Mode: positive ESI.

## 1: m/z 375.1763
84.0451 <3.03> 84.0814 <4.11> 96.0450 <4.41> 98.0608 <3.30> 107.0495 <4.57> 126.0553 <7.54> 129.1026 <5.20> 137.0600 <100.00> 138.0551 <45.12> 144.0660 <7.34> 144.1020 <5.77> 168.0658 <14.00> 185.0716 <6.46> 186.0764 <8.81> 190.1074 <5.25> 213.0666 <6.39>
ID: Ranked ion formulas (unconfirmed): C16H27N2O8+ (score 0.57, explains 85%). The first would be C16H26N2O8 as [M+H]+. Assuming C16H27N2O8+: peaks explained: 190.1074 C8H16NO4+, 186.0764 C8H12NO4+, 185.0716 C11H9N2O+, 168.0658 C8H10NO3+, 144.1020 C7H14NO2+, 144.0660 C6H10NO3+, 138.0551 C7H8NO2+, 137.0600 C8H9O2+, 129.1026 C6H13N2O+, 126.0553 C6H8NO2+, 107.0495 C7H7O+, 96.0450 C5H6NO+, 84.0814 C5H10N+. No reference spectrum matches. Retention 7.7 min.

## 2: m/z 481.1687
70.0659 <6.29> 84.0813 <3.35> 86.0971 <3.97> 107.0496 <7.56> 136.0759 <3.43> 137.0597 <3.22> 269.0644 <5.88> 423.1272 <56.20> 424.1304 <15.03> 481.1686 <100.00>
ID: By mass alone: 136.0759 C8H10NO+, 107.0496 C7H7O+, 86.0971 C5H12N+, 84.0813 C5H10N+, 70.0659 C4H8N+. No formula scored well. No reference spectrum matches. Retention 7.7 min.

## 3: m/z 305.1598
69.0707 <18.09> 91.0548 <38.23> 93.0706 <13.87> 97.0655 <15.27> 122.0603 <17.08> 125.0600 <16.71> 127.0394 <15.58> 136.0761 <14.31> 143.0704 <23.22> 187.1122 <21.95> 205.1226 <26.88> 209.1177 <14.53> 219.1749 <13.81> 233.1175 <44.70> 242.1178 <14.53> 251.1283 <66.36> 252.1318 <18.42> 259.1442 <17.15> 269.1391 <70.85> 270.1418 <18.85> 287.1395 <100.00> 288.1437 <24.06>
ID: Ion C14H25O7+, likely [M+H]+ of C14H24O7; structure open. Retention 7.7 min.
Assigned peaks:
  69.0707: C5H9+
  91.0548: C7H7+
  93.0706: C7H9+
  97.0655: C6H9O+
  125.0600: C7H9O2+
  127.0394: C6H7O3+
  143.0704: C7H11O3+
  187.1122: C13H15O+
  205.1226: C13H17O2+
  209.1177: C12H17O3+ (loss of C2H8O4)
  233.1175: C14H17O3+ (loss of H8O4)
  251.1283: C14H19O4+ (loss of 3 H2O)
  269.1391: C14H21O5+ (loss of 2 H2O)

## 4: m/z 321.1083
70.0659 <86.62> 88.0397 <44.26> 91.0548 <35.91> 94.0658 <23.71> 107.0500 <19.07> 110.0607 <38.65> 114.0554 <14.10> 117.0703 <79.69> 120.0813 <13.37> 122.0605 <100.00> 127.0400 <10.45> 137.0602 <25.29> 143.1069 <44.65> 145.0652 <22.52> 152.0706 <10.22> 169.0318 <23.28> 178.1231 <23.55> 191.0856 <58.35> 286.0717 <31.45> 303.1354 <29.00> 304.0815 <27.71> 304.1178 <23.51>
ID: Ion formula probably C15H17N2O6+. The call may need more than this one scan. Retention 7.6 min.
Ranked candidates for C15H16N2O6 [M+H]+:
  O=C(O)CC(NC(Cc1c[nH]c2ccccc12)C(=O)O)C(=O)O (8%)
  O=C(O)CC(O)C(=O)NC(Cc1c[nH]c2ccccc12)C(=O)O (in silico) (4%)
  other (88%)
Assigned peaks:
  70.0659: C4H8N+
  88.0397: C3H6NO2+
  91.0548: C7H7+
  94.0658: C6H8N+
  107.0500: C7H7O+
  110.0607: C6H8NO+
  114.0554: C5H8NO2+
  117.0703: C9H9+
  120.0813: C8H10N+
  122.0605: C7H8NO+
  127.0400: C6H7O3+
  137.0602: C8H9O2+
  145.0652: C10H9O+
  152.0706: C8H10NO2+
  286.0717: C15H12NO5+ (loss of H2O + NH3)

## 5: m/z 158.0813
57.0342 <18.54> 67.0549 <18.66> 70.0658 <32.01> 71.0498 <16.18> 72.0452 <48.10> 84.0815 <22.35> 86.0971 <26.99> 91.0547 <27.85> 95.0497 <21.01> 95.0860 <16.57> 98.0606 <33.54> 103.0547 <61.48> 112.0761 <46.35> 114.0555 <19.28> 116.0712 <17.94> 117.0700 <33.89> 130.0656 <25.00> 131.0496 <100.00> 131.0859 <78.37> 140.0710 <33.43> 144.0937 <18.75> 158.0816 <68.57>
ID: Ion C7H12NO3+, likely [M+H]+ of C7H11NO3; structure open. Retention 7.7 min.
Assigned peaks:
  57.0342: C3H5O+
  67.0549: C5H7+ (loss of C2H5NO3)
  70.0658: C4H8N+ (loss of C3H4O3)
  71.0498: C4H7O+ (loss of C3H5NO2)
  72.0452: C3H6NO+ (loss of C4H6O2)
  84.0815: C5H10N+ (loss of C2H2O3)
  86.0971: C5H12N+ (loss of C2O3)
  95.0497: C6H7O+ (loss of CH5NO2)
  98.0606: C5H8NO+ (loss of C2H4O2)
  112.0761: C6H10NO+ (loss of CH2O2)
  114.0555: C5H8NO2+ (loss of C2H4O)
  116.0712: C5H10NO2+ (loss of C2H2O)
  140.0710: C7H10NO2+ (loss of H2O)
  158.0816: C7H12NO3+ (precursor)

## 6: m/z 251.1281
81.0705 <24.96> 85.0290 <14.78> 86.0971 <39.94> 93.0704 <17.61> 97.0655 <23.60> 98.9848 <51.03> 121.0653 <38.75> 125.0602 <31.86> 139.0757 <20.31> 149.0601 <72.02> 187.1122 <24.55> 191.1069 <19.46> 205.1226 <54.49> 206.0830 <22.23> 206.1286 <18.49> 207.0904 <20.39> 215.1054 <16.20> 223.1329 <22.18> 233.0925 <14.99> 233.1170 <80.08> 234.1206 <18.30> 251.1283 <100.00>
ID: Neutral losses: CO to 223.1329, CH2O2 to 205.1226, C2H4O2 to 191.1069, CH2O2 + H2O to 187.1122. By mass alone: 125.0602 C7H9O2+, 121.0653 C8H9O+, 97.0655 C6H9O+, 93.0704 C7H9+, 86.0971 C5H12N+, 85.0290 C4H5O2+, 81.0705 C6H9+. No formula scored well. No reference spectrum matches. Retention 7.7 min.

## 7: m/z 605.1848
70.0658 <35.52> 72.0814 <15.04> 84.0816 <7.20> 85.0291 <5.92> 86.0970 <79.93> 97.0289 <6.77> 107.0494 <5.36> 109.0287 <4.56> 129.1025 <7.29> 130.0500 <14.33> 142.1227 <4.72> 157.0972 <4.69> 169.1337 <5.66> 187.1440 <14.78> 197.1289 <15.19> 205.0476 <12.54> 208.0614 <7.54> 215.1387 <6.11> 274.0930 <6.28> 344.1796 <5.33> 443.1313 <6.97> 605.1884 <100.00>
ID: By mass alone: 130.0500 C5H8NO3+, 129.1025 C6H13N2O+, 109.0287 C6H5O2+, 107.0494 C7H7O+, 97.0289 C5H5O2+, 86.0970 C5H12N+, 85.0291 C4H5O2+, 84.0816 C5H10N+, 72.0814 C4H10N+, 70.0658 C4H8N+. No formula scored well. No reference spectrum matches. Retention 7.7 min.

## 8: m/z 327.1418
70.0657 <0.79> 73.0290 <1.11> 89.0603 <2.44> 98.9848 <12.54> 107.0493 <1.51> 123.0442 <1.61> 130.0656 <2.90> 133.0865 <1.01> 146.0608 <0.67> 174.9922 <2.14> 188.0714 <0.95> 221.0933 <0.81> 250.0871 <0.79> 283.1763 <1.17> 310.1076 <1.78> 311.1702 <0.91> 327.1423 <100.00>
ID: Ion C14H24NaO7+, likely [M+Na]+ of C14H24O7; structure open. This ion alone may not settle the call. Retention 7.7 min.
Assigned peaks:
  73.0290: C3H5O2+
  89.0603: C4H9O2+
  107.0493: C7H7O+
  123.0442: C7H7O2+
  133.0865: C6H13O3+
  327.1423: C14H24NaO7+ (precursor)

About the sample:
Species: Cyrtopodium glutiniferum
Instrument: Q Exactive Plus
Preparation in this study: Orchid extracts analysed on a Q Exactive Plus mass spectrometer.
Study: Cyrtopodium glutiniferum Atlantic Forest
